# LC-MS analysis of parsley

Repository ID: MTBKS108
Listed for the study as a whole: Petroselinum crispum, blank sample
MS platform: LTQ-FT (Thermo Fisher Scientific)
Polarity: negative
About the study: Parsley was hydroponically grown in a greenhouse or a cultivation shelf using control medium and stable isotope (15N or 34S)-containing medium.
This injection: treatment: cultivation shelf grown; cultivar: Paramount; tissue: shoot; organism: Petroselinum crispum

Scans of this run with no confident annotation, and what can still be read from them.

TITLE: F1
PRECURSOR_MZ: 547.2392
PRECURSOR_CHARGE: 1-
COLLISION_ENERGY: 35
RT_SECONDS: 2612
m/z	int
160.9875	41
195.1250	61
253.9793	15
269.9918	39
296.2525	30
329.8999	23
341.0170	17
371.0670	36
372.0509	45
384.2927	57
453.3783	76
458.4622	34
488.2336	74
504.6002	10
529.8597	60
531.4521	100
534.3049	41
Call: Tentative composition C25H39O13-. A better scan would help confirm this. Much of the strong signal is not assigned to this ion.

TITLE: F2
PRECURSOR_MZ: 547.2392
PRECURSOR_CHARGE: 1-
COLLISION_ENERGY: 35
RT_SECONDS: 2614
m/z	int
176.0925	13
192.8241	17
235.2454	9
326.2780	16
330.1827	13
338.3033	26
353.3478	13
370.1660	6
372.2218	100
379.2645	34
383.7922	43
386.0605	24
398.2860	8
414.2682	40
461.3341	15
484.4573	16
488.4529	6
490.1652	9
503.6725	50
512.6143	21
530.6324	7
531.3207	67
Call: Tentative composition C25H39O13-. A better scan would help confirm this. Much of the strong signal is not assigned to this ion.

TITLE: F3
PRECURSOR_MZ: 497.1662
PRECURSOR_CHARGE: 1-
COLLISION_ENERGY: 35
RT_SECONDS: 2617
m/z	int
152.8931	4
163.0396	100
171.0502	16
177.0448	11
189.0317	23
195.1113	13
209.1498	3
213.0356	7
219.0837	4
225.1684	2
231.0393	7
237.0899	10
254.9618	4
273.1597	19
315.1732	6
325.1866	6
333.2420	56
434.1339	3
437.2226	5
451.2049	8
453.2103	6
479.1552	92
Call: Tentative composition C23H29O12-.
Fragment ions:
479.1552: C23H27O11- loss of H2O
171.0502: C4H11O7-
163.0396: C9H7O3-

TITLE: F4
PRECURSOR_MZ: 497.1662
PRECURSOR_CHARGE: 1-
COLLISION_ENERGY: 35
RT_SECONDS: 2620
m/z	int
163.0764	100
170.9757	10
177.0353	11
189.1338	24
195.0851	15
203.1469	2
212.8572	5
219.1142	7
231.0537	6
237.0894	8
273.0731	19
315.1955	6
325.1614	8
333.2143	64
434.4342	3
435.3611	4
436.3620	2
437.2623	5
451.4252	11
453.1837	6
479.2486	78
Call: Tentative composition C23H29O12-. Much of the strong signal is not assigned to this ion.

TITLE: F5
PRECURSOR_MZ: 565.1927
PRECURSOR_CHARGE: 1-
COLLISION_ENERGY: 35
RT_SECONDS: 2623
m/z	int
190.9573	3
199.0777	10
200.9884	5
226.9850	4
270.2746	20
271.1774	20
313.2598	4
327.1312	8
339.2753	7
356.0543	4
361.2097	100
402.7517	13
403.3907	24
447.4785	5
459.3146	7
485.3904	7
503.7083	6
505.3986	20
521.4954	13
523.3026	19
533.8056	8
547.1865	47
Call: Tentative composition C27H33O13-. A better scan would help confirm this. Much of the strong signal is not assigned to this ion.

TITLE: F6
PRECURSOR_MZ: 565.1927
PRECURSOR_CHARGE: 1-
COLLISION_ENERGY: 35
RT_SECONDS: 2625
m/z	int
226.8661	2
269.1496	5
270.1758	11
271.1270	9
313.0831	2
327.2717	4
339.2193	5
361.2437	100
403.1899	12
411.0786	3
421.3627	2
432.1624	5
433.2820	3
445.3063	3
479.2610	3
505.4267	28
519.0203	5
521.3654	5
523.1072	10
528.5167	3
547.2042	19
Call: Tentative composition C27H33O13-. A better scan would help confirm this. Much of the strong signal is not assigned to this ion.

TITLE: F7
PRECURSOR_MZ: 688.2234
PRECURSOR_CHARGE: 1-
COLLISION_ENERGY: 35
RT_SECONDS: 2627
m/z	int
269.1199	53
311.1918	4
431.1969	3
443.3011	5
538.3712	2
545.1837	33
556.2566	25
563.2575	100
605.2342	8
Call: Ranked ion formulas (unconfirmed): C25H44N3O15P2-, score 0.60. The first would be C25H45N3O15P2 as [M-H]-. If C25H44N3O15P2-: assigned ions: 556.2566 C22H44N3O9P2-, 545.1837 C23H35N2O9P2-, 443.3011 C24H43O7-, 269.1199 C9H23N2O3P2-. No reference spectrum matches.

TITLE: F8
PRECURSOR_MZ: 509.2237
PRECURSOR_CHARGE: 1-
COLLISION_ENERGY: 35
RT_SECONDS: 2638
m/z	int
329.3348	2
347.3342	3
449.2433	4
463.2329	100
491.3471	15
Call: Ion formula C22H37O13-; adduct and structure open. A better scan would help confirm this. Much of the strong signal is not assigned to this ion.

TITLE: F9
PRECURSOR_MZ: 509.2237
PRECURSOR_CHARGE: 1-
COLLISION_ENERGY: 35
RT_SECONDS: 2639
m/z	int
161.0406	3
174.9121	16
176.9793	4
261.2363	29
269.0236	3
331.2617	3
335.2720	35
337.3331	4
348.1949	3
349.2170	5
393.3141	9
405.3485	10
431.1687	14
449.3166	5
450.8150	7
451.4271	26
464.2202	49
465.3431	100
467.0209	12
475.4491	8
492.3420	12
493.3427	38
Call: Ion formula C22H37O13-; adduct and structure open. A better scan would help confirm this. Much of the strong signal is not assigned to this ion.

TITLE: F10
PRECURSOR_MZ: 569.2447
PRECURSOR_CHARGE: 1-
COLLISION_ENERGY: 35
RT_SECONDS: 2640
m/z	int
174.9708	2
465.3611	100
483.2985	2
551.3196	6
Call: Tentative composition C24H41O15-. Another ion of the same compound would help confirm this. Much of the strong signal is not assigned to this ion.

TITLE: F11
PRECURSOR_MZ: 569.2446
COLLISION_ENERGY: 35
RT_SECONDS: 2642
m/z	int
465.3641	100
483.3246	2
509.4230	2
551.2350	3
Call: Tentative composition C24H41O15-. Another ion of the same compound would help confirm this. Much of the strong signal is not assigned to this ion.

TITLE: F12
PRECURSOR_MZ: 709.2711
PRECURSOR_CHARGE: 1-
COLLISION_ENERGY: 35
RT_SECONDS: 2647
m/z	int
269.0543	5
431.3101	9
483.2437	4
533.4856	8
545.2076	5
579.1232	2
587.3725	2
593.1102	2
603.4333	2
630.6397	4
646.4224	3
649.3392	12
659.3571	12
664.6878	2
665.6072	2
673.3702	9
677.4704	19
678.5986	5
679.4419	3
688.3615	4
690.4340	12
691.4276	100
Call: Tentative composition C34H45O16-. Much of the strong signal is not assigned to this ion.

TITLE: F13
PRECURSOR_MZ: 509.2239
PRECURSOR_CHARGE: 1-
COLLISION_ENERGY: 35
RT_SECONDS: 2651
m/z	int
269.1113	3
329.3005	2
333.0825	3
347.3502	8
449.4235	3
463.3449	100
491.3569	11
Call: Ion formula C22H37O13-; adduct and structure open. A better scan would help confirm this. Much of the strong signal is not assigned to this ion.

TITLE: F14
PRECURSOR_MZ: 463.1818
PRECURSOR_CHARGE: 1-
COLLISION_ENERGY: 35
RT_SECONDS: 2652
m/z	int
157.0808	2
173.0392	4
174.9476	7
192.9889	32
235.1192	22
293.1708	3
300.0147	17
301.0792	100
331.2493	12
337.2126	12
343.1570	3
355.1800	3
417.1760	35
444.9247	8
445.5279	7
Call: Tentative composition C20H31O12-.

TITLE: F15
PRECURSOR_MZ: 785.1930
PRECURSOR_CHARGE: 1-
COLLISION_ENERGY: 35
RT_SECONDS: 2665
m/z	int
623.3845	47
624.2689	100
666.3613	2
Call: Ion formula C37H37O19-; adduct and structure open. A better scan would help confirm this. Much of the strong signal is not assigned to this ion.

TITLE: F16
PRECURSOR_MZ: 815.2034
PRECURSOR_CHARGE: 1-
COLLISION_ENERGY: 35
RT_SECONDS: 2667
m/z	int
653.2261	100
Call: Tentative composition C38H39O20-. A better scan would help confirm this.
Possible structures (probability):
0.07 CC1OC(OC2C(Oc3c(-c4ccc(O)c(O)c4)oc4cc(O)cc(O)c4c3=O)OC(COC(=O)C=Cc3ccc(O)cc3)C(O)C2O)C(O)C(O)C1O as [M+CH3COO]-
0.06 CC1OC(Oc2c(-c3ccc(O)c(O)c3)oc3cc(O)cc(O)c3c2=O)C(O)C(O)C1OC1OC(COC(=O)C=Cc2ccc(O)cc2)C(O)C(O)C1O as [M+CH3COO]-
0.04 2''-O-(6-feruloylglucosyl)isovitexin, COc1cc(C=CC(=O)OCC2OC(OC3C(c4c(O)cc5oc(-c6ccc(O)cc6)cc(=O)c5c4O)OC(CO)C(O)C3O)C(O)C(O)C2O)ccc1O as [M+HCOO]-
0.04 COc1cc(C=CC(=O)OCC2OC(OC3C(Oc4c(-c5ccc(O)cc5)oc5cc(O)cc(O)c5c4=O)OC(CO)C(O)C3O)C(O)C(O)C2O)cc(OC)c1O as [M-H]-
0.03 COc1cc(-c2oc3cc(O)cc(O)c3c(=O)c2OC2OC(C)C(O)C(O)C2OC2OC(COC(=O)C=Cc3ccc(O)cc3)C(O)C(O)C2O)ccc1O as [M+HCOO]-
0.76 none of these
Fragment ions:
653.2261: C34H37O13- loss of C4H2O7

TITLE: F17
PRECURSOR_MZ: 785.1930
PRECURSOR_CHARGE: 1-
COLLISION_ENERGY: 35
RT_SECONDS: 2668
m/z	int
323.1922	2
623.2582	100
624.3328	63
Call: Ion formula C37H37O19-; adduct and structure open. A better scan would help confirm this. Much of the strong signal is not assigned to this ion.

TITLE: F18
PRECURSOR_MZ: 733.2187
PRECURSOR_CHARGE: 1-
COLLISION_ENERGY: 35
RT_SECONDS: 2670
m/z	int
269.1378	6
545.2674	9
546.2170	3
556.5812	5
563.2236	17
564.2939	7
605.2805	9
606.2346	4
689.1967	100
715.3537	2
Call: Formula: undetermined. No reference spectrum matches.

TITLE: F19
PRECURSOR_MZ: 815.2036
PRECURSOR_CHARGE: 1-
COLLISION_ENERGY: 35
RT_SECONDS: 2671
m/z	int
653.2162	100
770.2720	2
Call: Tentative composition C38H39O20-. A better scan would help confirm this. Much of the strong signal is not assigned to this ion.

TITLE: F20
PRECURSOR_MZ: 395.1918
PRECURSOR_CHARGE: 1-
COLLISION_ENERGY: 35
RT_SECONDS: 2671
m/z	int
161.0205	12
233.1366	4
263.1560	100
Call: Tentative composition C17H31O10-. A better scan would help confirm this. Much of the strong signal is not assigned to this ion.

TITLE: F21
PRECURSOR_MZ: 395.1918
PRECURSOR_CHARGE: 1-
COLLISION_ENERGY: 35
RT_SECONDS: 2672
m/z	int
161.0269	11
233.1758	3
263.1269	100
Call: Tentative composition C17H31O10-. A better scan would help confirm this.

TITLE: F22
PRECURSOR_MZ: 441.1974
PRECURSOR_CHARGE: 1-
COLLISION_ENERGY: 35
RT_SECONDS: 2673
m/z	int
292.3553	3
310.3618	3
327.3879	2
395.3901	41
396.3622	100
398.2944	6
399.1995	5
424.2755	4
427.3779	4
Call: Tentative composition C18H33O12-. Another ion of the same compound would help confirm this. Much of the strong signal is not assigned to this ion.
